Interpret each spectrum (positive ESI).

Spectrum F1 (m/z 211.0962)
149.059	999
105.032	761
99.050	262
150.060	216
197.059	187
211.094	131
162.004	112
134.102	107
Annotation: [M+H]+ of C11H14O4, probably 2-(2-Hydroxyethoxy)ethyl benzoate, O=C(OCCOCCO)c1ccccc1. Class: Benzene and substituted derivatives. A better scan would help confirm this. Eluted at 205 s.
Candidates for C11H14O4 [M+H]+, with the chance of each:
- 2-(2-Hydroxyethoxy)ethyl benzoate, O=C(OCCOCCO)c1ccccc1 0.76
- other 0.24
Peak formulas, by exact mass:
- m/z 211.094 C11H15O4+ precursor
- m/z 149.059 C9H9O2+ (*CCOC(=O)c1ccccc1)
- m/z 105.032 C7H5O+ benzoyl

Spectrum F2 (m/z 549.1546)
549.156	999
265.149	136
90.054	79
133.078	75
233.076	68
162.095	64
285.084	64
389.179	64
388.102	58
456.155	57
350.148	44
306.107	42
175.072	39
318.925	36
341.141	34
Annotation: Ion formula probably C24H30NaO13+. A better scan would help confirm this. Eluted at 206 s.

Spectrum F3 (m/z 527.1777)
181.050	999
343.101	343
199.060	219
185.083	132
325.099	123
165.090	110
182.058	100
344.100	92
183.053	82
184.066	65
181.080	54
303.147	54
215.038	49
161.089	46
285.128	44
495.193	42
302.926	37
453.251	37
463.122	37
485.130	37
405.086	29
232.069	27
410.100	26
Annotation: Likely formula C24H30O13 ([M+H]+, ion C24H31O13+). Class: Tannins. Eluted at 207 s.
Candidates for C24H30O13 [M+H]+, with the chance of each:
- COc1cc(C(=O)OCC2OC(Oc3cc(OC)c(OC)c(OC)c3)C(O)C(O)C2O)cc(OC)c1O 0.20
- other 0.80
Peak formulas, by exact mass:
- m/z 343.101 C15H19O9+
- m/z 285.128 C21H17O+
- m/z 199.060 C9H11O5+
- m/z 181.050 C9H9O4+
- m/z 165.090 C10H13O2+

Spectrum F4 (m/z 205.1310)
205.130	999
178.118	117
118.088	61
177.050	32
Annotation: Ion formula C10H18N2NaO+; adduct and structure open. A better scan would help confirm this. Eluted at 202 s.

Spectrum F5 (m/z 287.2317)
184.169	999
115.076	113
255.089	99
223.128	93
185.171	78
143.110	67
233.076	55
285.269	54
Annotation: Likely formula C15H30N2O3 ([M+H]+, ion C15H31N2O3+). A better scan would help confirm this. Eluted at 203 s.
Peak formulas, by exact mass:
- m/z 184.169 C11H22NO+
- m/z 115.076 C6H11O2+

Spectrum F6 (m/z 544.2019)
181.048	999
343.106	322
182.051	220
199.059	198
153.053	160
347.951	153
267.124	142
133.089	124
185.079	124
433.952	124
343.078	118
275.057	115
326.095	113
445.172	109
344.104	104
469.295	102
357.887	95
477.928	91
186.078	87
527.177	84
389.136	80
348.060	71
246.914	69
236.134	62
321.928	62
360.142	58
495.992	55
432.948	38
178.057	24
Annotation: Likely formula C24H30O13 ([M+NH4]+, ion C24H34NO13+). Eluted at 207 s.
Candidates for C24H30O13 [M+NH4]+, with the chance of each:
- COc1cc(C(=O)OCC2OC(Oc3cc(OC)c(OC)c(OC)c3)C(O)C(O)C2O)cc(OC)c1O 0.20
- other 0.80
Peak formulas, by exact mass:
- m/z 527.177 C24H31O13+
- m/z 445.172 C20H29O11+
- m/z 360.142 C19H22NO6+
- m/z 275.057 C14H11O6+
- m/z 267.124 C14H19O5+
- m/z 199.059 C9H11O5+
- m/z 181.048 C9H9O4+
- m/z 153.053 C8H9O3+

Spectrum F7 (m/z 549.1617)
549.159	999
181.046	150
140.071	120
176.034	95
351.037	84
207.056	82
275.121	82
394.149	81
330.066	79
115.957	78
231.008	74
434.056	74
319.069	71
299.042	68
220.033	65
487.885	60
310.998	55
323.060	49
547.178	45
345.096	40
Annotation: Ion formula probably C24H30NaO13+. A better scan would help confirm this. Eluted at 207 s.

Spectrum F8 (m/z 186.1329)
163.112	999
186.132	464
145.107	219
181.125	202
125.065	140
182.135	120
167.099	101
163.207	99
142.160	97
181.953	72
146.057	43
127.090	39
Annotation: By mass alone: 145.107 C5H13N4O+. Formula: undetermined. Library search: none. Eluted at 214 s.

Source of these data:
Organism or sample type: Homo sapiens
MS platform: maXis
Preparation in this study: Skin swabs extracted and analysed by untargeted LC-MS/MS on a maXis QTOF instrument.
Material: skin swab
Clinical group: healthy
Title: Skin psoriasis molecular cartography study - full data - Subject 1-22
